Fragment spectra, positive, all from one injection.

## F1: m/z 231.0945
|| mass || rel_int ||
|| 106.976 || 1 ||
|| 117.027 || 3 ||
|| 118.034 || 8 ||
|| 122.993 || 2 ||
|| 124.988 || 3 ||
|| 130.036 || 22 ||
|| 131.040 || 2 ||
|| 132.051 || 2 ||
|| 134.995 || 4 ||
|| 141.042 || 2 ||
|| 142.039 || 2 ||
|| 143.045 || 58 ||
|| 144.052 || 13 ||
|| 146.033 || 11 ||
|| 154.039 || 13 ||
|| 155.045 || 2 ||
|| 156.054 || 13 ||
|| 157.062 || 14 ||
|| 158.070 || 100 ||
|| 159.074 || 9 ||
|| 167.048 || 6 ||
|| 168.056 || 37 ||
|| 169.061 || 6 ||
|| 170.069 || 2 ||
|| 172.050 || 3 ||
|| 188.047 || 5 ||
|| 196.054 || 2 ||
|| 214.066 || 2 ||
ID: Formula: undetermined. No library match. Observed at 100 s.

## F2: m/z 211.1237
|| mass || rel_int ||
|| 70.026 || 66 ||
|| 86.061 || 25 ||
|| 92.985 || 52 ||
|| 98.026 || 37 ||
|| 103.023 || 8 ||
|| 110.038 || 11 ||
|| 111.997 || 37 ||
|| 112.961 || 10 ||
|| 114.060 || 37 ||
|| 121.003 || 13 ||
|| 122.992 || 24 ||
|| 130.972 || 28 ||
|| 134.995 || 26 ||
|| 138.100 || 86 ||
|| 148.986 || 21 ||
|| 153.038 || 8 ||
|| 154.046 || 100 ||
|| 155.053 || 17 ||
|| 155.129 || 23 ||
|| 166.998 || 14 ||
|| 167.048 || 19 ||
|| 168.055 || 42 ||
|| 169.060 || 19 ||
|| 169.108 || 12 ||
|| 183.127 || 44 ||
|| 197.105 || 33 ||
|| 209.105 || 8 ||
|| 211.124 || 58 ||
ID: Neutral losses: CO to 183.127. Formula: undetermined. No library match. Observed at 100 s.

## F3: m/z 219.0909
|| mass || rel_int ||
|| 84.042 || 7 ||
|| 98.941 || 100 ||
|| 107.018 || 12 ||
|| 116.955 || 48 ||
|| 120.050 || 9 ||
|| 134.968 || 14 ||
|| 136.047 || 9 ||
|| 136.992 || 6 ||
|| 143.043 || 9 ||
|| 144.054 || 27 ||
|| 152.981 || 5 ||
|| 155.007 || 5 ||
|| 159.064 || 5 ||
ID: Likely inorganic or metal-containing ion. (p = 0.80). Observed at 103 s.

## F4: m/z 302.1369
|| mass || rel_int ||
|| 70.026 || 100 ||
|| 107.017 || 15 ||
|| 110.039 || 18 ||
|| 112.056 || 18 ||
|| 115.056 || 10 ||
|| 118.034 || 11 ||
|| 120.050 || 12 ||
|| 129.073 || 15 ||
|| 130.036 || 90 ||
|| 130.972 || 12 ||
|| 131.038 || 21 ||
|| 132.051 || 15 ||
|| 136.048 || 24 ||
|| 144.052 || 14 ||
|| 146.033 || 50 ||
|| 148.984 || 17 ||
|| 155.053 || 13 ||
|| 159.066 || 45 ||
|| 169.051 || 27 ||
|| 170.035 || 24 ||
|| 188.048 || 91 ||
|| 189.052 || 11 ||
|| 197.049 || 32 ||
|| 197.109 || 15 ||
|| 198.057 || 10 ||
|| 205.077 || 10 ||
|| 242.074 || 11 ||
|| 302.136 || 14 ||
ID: By mass alone: 169.051 C9H5N4+, 159.066 C8H7N4+. Formula: undetermined. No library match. Observed at 104 s.

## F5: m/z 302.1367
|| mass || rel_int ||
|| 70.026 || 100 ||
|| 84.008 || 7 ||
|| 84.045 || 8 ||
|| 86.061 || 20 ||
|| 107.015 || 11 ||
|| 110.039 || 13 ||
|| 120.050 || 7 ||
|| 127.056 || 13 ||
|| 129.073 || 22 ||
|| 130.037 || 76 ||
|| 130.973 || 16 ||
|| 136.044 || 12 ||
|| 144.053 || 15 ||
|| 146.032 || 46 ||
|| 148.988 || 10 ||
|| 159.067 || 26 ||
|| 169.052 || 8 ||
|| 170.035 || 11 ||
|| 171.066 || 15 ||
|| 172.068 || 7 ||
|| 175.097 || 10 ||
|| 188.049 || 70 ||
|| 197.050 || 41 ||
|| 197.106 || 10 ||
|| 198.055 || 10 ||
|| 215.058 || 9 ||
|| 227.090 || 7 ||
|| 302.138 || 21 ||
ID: By mass alone: 171.066 C9H7N4+, 84.045 C4H6NO+, 84.008 C3H2NO2+. Formula: undetermined. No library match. Observed at 106 s.

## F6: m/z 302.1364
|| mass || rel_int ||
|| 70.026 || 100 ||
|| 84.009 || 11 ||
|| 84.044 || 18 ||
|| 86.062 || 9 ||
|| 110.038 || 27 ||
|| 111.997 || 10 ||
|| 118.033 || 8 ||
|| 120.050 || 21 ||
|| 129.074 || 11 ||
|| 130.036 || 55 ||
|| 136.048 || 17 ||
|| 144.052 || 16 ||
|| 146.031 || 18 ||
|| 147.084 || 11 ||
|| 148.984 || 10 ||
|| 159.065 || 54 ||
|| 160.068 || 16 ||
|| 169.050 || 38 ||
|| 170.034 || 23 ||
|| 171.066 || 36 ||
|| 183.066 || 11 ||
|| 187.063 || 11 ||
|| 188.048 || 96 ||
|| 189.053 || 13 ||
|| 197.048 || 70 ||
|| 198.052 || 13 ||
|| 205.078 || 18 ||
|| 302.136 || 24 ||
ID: By mass alone: 159.065 C7H11O4+, 84.009 C3H2NO2+. Formula: undetermined. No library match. Observed at 109 s.

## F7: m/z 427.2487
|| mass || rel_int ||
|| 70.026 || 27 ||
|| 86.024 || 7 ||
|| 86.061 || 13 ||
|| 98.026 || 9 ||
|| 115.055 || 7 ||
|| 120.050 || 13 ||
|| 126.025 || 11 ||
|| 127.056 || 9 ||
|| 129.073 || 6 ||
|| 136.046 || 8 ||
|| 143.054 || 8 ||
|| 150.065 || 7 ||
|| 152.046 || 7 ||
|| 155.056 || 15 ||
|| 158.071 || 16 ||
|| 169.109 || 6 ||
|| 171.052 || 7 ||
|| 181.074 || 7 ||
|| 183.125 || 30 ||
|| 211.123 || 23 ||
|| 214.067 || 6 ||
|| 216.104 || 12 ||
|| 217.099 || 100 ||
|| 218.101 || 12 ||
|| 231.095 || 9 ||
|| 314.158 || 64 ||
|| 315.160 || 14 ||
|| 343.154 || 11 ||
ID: By mass alone: 169.109 C7H13N4O+, 152.046 C6H6N3O2+, 115.055 C9H7+, 86.024 C3H4NO2+. Formula: undetermined. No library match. Observed at 112 s.

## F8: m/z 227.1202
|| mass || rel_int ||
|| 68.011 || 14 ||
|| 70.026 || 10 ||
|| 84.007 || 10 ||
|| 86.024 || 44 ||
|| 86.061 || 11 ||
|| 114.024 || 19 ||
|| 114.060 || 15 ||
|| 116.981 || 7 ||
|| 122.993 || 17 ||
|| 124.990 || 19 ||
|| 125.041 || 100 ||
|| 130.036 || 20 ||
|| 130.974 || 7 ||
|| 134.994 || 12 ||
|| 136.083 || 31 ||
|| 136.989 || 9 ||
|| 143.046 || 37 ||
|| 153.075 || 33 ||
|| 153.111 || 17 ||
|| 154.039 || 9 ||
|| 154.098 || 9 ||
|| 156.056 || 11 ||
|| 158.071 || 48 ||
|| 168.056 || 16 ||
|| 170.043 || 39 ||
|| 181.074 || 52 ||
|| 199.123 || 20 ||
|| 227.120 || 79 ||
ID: Formula: undetermined. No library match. Observed at 112 s.

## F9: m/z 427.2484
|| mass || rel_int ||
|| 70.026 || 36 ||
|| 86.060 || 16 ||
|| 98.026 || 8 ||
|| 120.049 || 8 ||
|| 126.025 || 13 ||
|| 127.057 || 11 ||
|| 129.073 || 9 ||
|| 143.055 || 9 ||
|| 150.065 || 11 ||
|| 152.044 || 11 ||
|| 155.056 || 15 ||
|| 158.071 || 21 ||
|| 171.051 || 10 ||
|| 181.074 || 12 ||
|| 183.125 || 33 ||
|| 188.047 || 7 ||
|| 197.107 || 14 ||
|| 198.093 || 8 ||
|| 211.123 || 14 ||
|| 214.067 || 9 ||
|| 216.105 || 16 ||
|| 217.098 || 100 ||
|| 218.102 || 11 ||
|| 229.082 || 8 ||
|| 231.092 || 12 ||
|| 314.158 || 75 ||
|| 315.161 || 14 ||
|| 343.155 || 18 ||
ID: By mass alone: 158.071 C9H8N3+, 86.060 C4H8NO+. Formula: undetermined. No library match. Observed at 113 s.

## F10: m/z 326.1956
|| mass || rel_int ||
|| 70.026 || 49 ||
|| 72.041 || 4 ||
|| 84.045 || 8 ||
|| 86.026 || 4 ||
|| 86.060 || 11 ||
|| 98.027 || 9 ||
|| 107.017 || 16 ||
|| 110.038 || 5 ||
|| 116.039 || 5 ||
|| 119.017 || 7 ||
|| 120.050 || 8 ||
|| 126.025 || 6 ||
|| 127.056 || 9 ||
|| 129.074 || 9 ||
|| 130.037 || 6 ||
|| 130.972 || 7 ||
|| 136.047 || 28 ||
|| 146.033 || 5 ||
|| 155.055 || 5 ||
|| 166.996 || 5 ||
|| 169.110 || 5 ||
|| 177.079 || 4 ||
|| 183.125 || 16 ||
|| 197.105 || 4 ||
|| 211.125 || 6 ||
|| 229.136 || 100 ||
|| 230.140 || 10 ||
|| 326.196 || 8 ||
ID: By mass alone: 86.060 C4H8NO+, 84.045 C4H6NO+. Formula: undetermined. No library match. Observed at 114 s.

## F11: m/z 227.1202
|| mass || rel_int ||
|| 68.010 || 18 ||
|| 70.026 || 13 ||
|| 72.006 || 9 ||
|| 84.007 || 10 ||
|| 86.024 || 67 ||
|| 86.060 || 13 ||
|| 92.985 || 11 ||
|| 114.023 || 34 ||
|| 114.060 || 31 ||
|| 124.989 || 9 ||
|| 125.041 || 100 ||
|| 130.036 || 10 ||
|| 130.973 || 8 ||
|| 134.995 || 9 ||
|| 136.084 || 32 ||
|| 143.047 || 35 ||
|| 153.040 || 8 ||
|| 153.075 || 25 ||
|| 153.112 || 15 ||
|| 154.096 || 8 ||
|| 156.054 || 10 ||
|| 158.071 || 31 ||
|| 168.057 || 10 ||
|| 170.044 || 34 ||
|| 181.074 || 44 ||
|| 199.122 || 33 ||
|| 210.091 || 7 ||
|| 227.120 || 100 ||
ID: By mass alone: 86.060 C4H8NO+. Formula: undetermined. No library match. Observed at 115 s.

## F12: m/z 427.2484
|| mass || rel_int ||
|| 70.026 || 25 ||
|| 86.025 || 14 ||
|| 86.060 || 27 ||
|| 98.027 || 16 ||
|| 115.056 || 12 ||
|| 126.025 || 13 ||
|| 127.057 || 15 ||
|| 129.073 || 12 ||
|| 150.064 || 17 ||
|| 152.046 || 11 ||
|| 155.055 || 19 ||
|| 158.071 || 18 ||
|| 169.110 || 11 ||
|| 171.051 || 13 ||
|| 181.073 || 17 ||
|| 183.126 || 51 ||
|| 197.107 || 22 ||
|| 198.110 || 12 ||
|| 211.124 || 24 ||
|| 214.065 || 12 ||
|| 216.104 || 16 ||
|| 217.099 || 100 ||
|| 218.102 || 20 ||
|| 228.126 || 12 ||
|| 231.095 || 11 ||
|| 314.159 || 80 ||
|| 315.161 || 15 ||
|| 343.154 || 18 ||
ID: By mass alone: 158.071 C9H8N3+, 152.046 C6H6N3O2+, 86.060 C4H8NO+. Formula: undetermined. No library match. Observed at 115 s.

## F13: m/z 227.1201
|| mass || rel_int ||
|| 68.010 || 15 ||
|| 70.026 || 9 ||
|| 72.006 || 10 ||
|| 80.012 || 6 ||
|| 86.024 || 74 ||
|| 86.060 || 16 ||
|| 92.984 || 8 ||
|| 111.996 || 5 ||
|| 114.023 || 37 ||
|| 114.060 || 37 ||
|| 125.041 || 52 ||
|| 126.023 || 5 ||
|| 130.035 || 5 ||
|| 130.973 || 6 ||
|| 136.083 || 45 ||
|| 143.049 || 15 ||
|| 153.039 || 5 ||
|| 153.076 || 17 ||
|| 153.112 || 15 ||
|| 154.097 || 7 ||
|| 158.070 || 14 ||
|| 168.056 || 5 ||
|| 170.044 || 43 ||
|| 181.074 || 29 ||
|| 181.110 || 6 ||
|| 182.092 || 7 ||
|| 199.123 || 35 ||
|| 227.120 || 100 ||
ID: By mass alone: 86.060 C4H8NO+. Formula: undetermined. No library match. Observed at 116 s.

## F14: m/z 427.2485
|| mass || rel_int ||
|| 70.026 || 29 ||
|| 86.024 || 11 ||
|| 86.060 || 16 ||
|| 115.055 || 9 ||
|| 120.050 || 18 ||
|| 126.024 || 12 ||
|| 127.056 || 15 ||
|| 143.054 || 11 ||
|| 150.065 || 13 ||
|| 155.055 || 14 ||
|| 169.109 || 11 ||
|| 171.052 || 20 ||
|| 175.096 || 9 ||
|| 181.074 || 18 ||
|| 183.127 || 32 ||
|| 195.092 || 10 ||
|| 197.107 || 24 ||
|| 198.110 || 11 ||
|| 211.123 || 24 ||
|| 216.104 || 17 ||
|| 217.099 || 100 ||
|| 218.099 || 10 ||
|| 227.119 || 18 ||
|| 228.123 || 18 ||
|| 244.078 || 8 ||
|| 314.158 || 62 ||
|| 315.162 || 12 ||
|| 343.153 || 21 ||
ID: By mass alone: 115.055 C9H7+, 86.060 C4H8NO+. Formula: undetermined. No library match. Observed at 117 s.

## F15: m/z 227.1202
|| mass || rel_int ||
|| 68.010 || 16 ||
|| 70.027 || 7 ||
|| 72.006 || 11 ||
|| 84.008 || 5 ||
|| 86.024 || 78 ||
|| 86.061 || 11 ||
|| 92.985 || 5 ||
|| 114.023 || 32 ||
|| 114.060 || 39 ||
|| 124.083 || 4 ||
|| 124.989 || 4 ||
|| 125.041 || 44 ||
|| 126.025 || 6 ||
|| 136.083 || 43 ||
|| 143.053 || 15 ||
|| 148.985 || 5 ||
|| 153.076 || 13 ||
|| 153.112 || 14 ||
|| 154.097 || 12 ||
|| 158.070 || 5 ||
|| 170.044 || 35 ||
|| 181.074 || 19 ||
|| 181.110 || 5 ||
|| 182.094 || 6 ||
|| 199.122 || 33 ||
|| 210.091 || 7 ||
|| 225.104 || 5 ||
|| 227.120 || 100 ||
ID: Formula: undetermined. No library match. Observed at 118 s.

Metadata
Organism listed for the study: Skin microbe isolates
Mass spectrometer: impact HD
Preparation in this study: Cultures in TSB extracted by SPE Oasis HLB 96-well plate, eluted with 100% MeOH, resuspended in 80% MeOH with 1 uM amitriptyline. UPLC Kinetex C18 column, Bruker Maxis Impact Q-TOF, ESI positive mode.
Setting: human skin isolate
Material: culture extract of skin isolate
Extract: SPE HLB, 100% MeOH elution
Medium: TSB
Data set: Human Skin Microbiome Isolates
MassIVE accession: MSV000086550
